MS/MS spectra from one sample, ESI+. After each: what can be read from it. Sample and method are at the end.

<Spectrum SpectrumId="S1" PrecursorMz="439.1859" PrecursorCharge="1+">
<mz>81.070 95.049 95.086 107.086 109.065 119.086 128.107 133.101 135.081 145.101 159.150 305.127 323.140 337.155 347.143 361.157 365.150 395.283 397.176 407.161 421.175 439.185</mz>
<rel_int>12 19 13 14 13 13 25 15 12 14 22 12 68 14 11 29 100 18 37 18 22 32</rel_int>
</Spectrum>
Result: C24H27N2O6+; most likely C24H26N2O6 as [M+H]+. No structure assigned. Confidence 0.89. Retention 500 s.
Assigned peaks: 439.185 = C24H27N2O6+ (precursor) | 421.175 = C24H25N2O5+ loss of H2O | 407.161 = C23H23N2O5+ loss of CH4O | 397.176 = C22H25N2O5+ loss of C2H2O | 365.150 = C21H21N2O4+ loss of C3H6O2 | 337.155 = C20H21N2O3+ | 323.140 = C19H19N2O3+ | 305.127 = C16H19NO5+• | 159.150 = C8H19N2O+ | 145.101 = C11H13+ | 135.081 = C9H11O+ | 133.101 = C10H13+ | 128.107 = C7H14NO+ | 119.086 = C9H11+ | 109.065 = C7H9O+ | 107.086 = C8H11+ | 95.086 = C7H11+ | 95.049 = C6H7O+ | 81.070 = C6H9+

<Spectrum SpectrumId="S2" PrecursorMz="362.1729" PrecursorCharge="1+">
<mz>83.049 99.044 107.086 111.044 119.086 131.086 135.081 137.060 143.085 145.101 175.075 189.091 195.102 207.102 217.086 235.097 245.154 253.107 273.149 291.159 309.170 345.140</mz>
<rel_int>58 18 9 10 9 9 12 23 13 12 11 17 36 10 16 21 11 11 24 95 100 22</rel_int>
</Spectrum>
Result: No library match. Formula candidates: C16H29NO6P+ (95% of fragment height). Assuming C16H29NO6P+: fragments: 217.086 C13H13O3+, 207.102 C12H15O3+, 195.102 C11H15O3+, 189.091 C12H13O2+, 175.075 C11H11O2+, 145.101 C11H13+, 143.085 C11H11+, 137.060 C8H9O2+, 135.081 C9H11O+, 131.086 C10H11+, 119.086 C9H11+, 111.044 C6H7O2+, 107.086 C8H11+, 99.044 C5H7O2+, 83.049 C5H7O+. Retention 500 s.

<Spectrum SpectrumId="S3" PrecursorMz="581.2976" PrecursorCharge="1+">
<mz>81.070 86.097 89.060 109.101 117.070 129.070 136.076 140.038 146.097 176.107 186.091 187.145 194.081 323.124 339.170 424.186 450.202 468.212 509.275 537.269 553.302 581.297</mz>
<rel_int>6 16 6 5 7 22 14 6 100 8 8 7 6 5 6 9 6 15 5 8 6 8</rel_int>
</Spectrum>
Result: C31H41N4O7+; most likely C31H40N4O7 as [M+H]+. No structure assigned. Confidence 0.88. Retention 502 s.
Assigned peaks: 581.297 = C31H41N4O7+ (precursor) | 553.302 = C30H41N4O6+ loss of CO | 468.212 = C25H30N3O6+ | 450.202 = C25H28N3O5+ | 424.186 = C23H26N3O5+ | 339.170 = C20H23N2O3+ | 323.124 = C15H19N2O6+ | 194.081 = C10H12NO3+ | 187.145 = C9H19N2O2+ | 186.091 = C12H12NO+ | 176.107 = C11H14NO+ | 146.097 = C10H12N+ | 136.076 = C8H10NO+ | 129.070 = C10H9+ | 117.070 = C9H9+ | 109.101 = C8H13+ | 86.097 = C5H12N+ | 81.070 = C6H9+

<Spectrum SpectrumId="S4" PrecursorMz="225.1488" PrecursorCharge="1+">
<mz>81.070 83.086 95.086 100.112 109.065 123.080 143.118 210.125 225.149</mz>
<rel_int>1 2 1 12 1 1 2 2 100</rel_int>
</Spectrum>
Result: Composition C13H21O3+; not identified further. This scan alone may not settle the call. Retention 502 s.

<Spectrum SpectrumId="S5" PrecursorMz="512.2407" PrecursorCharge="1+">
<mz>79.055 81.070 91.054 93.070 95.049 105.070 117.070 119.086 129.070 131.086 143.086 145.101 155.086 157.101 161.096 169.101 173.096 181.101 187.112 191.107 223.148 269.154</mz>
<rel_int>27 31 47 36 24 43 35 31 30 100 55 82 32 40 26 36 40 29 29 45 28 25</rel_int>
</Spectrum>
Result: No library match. Formula candidates: C25H39NO8P+ (100% of fragment height). By mass alone: 169.101 C13H13+, 157.101 C12H13+, 155.086 C12H11+, 145.101 C11H13+, 143.086 C11H11+, 131.086 C10H11+, 129.070 C10H9+, 119.086 C9H11+, 117.070 C9H9+, 105.070 C8H9+, 95.049 C6H7O+, 93.070 C7H9+, 91.054 C7H7+, 81.070 C6H9+, 79.055 C6H7+. Often a marker: 91.054 (benzyl or tropylium); isomers are possible. Retention 505 s.

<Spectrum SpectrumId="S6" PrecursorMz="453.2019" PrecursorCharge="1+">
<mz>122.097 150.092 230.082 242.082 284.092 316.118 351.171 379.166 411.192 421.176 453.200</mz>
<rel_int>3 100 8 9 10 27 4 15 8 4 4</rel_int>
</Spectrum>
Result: C25H29N2O6+; most likely C25H28N2O6 as [M+H]+. No structure assigned. Confidence 0.70. Retention 506 s.
Assigned peaks: 453.200 = C25H29N2O6+ (precursor) | 411.192 = C23H27N2O5+ loss of C2H2O | 379.166 = C22H23N2O4+ loss of C3H6O2 | 316.118 = C17H18NO5+ | 284.092 = C16H14NO4+ | 242.082 = C14H12NO3+ | 230.082 = C13H12NO3+ | 150.092 = C9H12NO+

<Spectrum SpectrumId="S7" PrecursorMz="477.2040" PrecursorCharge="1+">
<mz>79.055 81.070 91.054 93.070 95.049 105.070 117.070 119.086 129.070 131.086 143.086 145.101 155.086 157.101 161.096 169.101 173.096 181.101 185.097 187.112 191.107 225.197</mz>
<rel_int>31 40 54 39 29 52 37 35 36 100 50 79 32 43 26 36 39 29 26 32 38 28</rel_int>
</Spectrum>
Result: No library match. No formula scored well. By mass alone: 169.101 C13H13+, 157.101 C12H13+, 155.086 C12H11+, 145.101 C11H13+, 143.086 C11H11+, 131.086 C10H11+, 129.070 C10H9+, 119.086 C9H11+, 117.070 C9H9+, 105.070 C8H9+, 95.049 C6H7O+, 93.070 C7H9+, 91.054 C7H7+, 81.070 C6H9+, 79.055 C6H7+. Often a marker: 91.054 (benzyl or tropylium); isomers are possible. Retention 506 s.

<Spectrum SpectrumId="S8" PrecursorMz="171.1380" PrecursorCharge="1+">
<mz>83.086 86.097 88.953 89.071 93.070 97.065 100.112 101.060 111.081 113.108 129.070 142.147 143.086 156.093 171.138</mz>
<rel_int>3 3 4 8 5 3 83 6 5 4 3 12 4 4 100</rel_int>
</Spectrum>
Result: C10H19O2+; most likely C10H18O2 as [M+H]+. No structure assigned. Retention 511 s.

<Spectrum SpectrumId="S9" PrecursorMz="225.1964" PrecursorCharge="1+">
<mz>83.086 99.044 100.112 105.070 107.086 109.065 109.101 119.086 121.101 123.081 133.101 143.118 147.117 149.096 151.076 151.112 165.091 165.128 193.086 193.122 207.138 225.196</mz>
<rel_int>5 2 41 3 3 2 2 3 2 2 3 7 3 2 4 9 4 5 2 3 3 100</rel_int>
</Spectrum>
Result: Likely Dicyclohexylurea, O=C(NC1CCCCC1)NC1CCCCC1 (C13H24N2O, [M+H]+). Confidence 0.80. Retention 512 s.
Assigned peaks: 225.196 = C13H25N2O+ (precursor) | 165.128 = C11H17O+ loss of C2H8N2 | 151.112 = C10H15O+ loss of C3H10N2 | 147.117 = C11H15+ loss of C2H10N2O | 143.118 = C7H15N2O+ from *NC(=O)NC1CCCCC1 | 133.101 = C10H13+ loss of C3H12N2O | 123.081 = C8H11O+ | 121.101 = C9H13+ | 119.086 = C9H11+ | 109.101 = C8H13+ | 109.065 = C7H9O+ | 107.086 = C8H11+ | 105.070 = C8H9+ | 100.112 = C6H14N+ from *NC1CCCCC1 | 83.086 = C6H11+ from *C1CCCCC1
Chance of each structure for C13H24N2O [M+H]+: Dicyclohexylurea, O=C(NC1CCCCC1)NC1CCCCC1: 80% | something else: 20%

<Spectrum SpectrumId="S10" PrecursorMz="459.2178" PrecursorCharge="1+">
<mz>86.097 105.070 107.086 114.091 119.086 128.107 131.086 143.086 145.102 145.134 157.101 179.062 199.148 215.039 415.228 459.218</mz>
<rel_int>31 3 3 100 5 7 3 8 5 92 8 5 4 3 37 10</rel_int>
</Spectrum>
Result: Tentative composition C23H37Cl2N2O3+. Confidence 0.65. Retention 512 s.
Assigned peaks: 459.218 = C23H37Cl2N2O3+ (precursor) | 415.228 = C22H37Cl2N2O+ loss of CO2 | 179.062 = C11H12Cl+ | 157.101 = C12H13+ | 145.134 = C7H17N2O+ | 145.102 = C11H13+ | 143.086 = C11H11+ | 128.107 = C7H14NO+ | 119.086 = C9H11+ | 114.091 = C6H12NO+ | 86.097 = C5H12N+

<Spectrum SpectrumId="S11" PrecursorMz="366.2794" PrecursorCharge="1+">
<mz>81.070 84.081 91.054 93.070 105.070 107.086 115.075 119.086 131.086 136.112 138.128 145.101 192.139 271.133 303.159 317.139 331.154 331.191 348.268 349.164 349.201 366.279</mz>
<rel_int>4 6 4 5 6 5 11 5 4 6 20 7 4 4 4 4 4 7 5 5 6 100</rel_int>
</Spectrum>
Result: C25H36NO+; most likely C25H35NO as [M+H]+. No structure assigned. This scan alone may not settle the call. Confidence 0.82. Retention 512 s.
Assigned peaks: 366.279 = C25H36NO+ (precursor) | 348.268 = C25H34N+ loss of H2O | 192.139 = C12H18NO+ | 145.101 = C11H13+ | 138.128 = C9H16N+ | 136.112 = C9H14N+ | 131.086 = C10H11+ | 119.086 = C9H11+ | 107.086 = C8H11+ | 105.070 = C8H9+ | 93.070 = C7H9+ | 91.054 = C7H7+ | 84.081 = C5H10N+ | 81.070 = C6H9+

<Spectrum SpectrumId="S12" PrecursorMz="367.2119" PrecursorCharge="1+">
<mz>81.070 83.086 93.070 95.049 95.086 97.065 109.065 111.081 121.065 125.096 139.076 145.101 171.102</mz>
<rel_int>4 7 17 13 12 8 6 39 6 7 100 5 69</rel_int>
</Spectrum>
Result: C20H31O6+; most likely C20H30O6 as [M+H]+. No structure assigned. Confidence 0.88. Retention 514 s.
Assigned peaks: 171.102 = C9H15O3+ | 145.101 = C11H13+ | 139.076 = C8H11O2+ | 125.096 = C8H13O+ | 121.065 = C8H9O+ | 111.081 = C7H11O+ | 109.065 = C7H9O+ | 97.065 = C6H9O+ | 95.086 = C7H11+ | 95.049 = C6H7O+ | 93.070 = C7H9+ | 83.086 = C6H11+ | 81.070 = C6H9+

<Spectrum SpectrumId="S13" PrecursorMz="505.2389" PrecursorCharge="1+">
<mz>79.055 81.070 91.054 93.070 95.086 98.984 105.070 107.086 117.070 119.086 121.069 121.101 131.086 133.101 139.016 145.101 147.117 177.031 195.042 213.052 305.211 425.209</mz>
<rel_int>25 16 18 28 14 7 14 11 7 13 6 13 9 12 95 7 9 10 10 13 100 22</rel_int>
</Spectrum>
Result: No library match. No formula scored well. By mass alone: 147.117 C11H15+, 145.101 C11H13+, 133.101 C10H13+, 131.086 C10H11+, 121.101 C9H13+, 119.086 C9H11+, 117.070 C9H9+, 107.086 C8H11+, 105.070 C8H9+, 95.086 C7H11+, 93.070 C7H9+, 91.054 C7H7+, 81.070 C6H9+, 79.055 C6H7+. Often a marker: 91.054 (benzyl or tropylium); isomers are possible. Retention 514 s.

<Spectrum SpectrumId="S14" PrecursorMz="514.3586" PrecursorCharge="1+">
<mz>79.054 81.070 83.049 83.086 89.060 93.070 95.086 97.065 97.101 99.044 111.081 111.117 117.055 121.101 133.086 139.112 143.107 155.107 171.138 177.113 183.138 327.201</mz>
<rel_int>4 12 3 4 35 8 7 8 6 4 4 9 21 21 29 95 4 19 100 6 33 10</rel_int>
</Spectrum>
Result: Tentative composition C24H52NO10+. This spectrum alone may not be enough to confirm it. Confidence 0.58. Retention 517 s.
Assigned peaks: 327.201 = C14H31O8+ | 183.138 = C11H19O2+ | 177.113 = C8H17O4+ | 171.138 = C10H19O2+ | 155.107 = C9H15O2+ | 143.107 = C8H15O2+ | 139.112 = C9H15O+ | 133.086 = C6H13O3+ | 121.101 = C9H13+ | 117.055 = C5H9O3+ | 111.117 = C8H15+ | 99.044 = C5H7O2+ | 97.101 = C7H13+ | 97.065 = C6H9O+ | 95.086 = C7H11+ | 93.070 = C7H9+ | 89.060 = C4H9O2+ | 81.070 = C6H9+
Chance of each structure for C24H48O10 [M+NH4]+: CCCCCCCC(=O)OCCOCCOCCOCCOCCOCCOCCOCCO: 31% | CCCCC(CC)C(=O)OCCOCCOCCOCCOCCOCCOCCOCCO: 3% | something else: 66%

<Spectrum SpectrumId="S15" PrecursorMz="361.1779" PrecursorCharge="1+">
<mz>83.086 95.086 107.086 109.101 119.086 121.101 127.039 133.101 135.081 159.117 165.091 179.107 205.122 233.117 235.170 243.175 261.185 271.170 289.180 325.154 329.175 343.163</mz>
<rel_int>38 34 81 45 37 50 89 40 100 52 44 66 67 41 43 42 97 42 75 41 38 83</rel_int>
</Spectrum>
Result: Tentative composition C18H30ClO5+. Another ion of the same compound would help confirm this. Confidence 0.60. Retention 517 s.
Assigned peaks: 289.180 = C18H25O3+ loss of H5ClO2 | 271.170 = C18H23O2+ loss of H7ClO3 | 261.185 = C17H25O2+ loss of CH5ClO3 | 243.175 = C17H23O+ | 235.170 = C15H23O2+ | 179.107 = C11H15O2+ | 165.091 = C10H13O2+ | 159.117 = C12H15+ | 135.081 = C9H11O+ | 133.101 = C10H13+ | 127.039 = C6H7O3+ | 121.101 = C9H13+ | 119.086 = C9H11+ | 109.101 = C8H13+ | 107.086 = C8H11+ | 95.086 = C7H11+ | 83.086 = C6H11+

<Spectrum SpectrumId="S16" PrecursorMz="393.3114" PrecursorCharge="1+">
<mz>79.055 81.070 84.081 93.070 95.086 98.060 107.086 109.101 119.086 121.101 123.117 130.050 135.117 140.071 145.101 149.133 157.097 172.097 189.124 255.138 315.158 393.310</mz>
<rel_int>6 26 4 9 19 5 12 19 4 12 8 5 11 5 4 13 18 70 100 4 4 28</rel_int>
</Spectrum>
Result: Composition C23H41N2O3+; not identified further. This scan alone may not settle the call. Confidence 0.92. Retention 518 s.
Assigned peaks: 393.310 = C23H41N2O3+ (precursor) | 189.124 = C8H17N2O3+ | 172.097 = C8H14NO3+ | 157.097 = C7H13N2O2+ | 149.133 = C11H17+ | 140.071 = C7H10NO2+ | 135.117 = C10H15+ | 130.050 = C5H8NO3+ | 123.117 = C9H15+ | 121.101 = C9H13+ | 119.086 = C9H11+ | 109.101 = C8H13+ | 107.086 = C8H11+ | 98.060 = C5H8NO+ | 95.086 = C7H11+ | 93.070 = C7H9+ | 81.070 = C6H9+ | 79.055 = C6H7+

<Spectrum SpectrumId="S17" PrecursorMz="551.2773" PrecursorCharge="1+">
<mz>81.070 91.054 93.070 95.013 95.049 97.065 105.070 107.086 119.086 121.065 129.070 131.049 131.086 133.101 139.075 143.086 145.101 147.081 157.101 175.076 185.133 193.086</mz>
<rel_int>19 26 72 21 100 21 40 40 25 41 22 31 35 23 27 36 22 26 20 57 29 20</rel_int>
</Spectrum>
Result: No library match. Formula candidates: C29H44O8P+ (100% of fragment height). By mass alone: 157.101 C12H13+, 145.101 C11H13+, 143.086 C11H11+, 139.075 C8H11O2+, 133.101 C10H13+, 131.086 C10H11+, 129.070 C10H9+, 121.065 C8H9O+, 119.086 C9H11+, 107.086 C8H11+, 105.070 C8H9+, 97.065 C6H9O+, 95.049 C6H7O+, 95.013 C5H3O2+, 93.070 C7H9+, 91.054 C7H7+, 81.070 C6H9+. Often a marker: 91.054 (benzyl or tropylium); isomers are possible. Retention 519 s.

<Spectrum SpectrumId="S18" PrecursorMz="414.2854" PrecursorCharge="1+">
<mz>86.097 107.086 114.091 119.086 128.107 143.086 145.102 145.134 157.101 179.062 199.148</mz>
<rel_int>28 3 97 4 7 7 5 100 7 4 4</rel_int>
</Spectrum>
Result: Composition C22H40NO6+; not identified further. This scan alone may not settle the call. Confidence 0.98. Retention 520 s.
Assigned peaks: 157.101 = C12H13+ | 145.102 = C11H13+ | 143.086 = C11H11+ | 119.086 = C9H11+

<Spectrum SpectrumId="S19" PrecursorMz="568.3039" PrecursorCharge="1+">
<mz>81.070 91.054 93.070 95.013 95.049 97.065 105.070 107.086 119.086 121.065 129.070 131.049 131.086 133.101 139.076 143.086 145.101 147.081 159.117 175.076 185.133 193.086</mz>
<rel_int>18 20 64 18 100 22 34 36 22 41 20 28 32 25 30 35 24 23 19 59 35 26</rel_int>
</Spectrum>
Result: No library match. Formula candidates: C29H47NO8P+ (100% of fragment height). Assuming C29H47NO8P+: main product ions: 193.086 C11H13O3+, 185.133 C14H17+, 175.076 C11H11O2+, 159.117 C12H15+, 147.081 C10H11O+, 145.101 C11H13+, 143.086 C11H11+, 139.076 C8H11O2+, 133.101 C10H13+, 131.086 C10H11+, 131.049 C9H7O+, 129.070 C10H9+, 121.065 C8H9O+, 119.086 C9H11+, 107.086 C8H11+, 105.070 C8H9+, 97.065 C6H9O+, 95.049 C6H7O+, 95.013 C5H3O2+, 93.070 C7H9+, 91.054 C7H7+, 81.070 C6H9+. Retention 520 s.

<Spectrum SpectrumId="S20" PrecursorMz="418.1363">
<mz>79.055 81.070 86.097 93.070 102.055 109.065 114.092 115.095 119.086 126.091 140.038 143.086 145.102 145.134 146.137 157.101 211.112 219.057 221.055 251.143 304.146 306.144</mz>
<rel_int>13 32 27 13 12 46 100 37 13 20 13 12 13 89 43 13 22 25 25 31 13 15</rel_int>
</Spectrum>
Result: Tentative composition C20H28Cl2NO4+. The selected precursor is its M+2 isotope peak. Confidence 0.69. Retention 521 s.

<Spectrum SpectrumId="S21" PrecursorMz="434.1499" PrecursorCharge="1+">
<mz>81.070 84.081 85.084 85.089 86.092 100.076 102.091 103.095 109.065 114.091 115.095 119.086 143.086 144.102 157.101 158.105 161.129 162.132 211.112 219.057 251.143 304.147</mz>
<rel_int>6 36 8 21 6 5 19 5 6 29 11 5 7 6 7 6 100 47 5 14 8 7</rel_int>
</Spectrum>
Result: Tentative composition C20H30Cl2NO5+. Another ion of the same compound would help confirm this. Some main peaks are unassigned, so the spectrum may be mixed. Retention 521 s.

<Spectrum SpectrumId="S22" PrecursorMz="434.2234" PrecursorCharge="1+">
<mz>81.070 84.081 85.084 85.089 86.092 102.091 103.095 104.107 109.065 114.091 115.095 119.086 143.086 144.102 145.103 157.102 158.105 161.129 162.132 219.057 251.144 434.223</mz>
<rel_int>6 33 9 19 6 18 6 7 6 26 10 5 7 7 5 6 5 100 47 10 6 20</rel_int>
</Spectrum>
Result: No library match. No formula scored well. By mass alone: 161.129 C7H17N2O2+, 157.102 C12H13+, 144.102 C7H14NO2+, 143.086 C11H11+, 114.091 C6H12NO+, 109.065 C7H9O+, 104.107 C5H14NO+, 102.091 C5H12NO+, 84.081 C5H10N+, 81.070 C6H9+. Often a marker: 84.081 (lysine or pipecolate immonium); isomers are possible. Retention 522 s.

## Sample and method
Source given for the study: Ocean Environmental Samples
Mass spectrometer: Q Exactive
Method: Q Exactive
Title: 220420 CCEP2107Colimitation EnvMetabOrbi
Keywords: Ocean
